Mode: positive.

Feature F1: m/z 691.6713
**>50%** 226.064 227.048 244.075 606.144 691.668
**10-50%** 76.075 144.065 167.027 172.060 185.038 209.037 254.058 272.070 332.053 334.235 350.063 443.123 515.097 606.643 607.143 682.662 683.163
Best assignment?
By mass alone: 172.060 C7H10NO4+, 144.065 C6H10NO3+. RT = 532 s

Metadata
Mass spectrometer: impact II
Method: positive mode, impact II
Run type: blank
Study: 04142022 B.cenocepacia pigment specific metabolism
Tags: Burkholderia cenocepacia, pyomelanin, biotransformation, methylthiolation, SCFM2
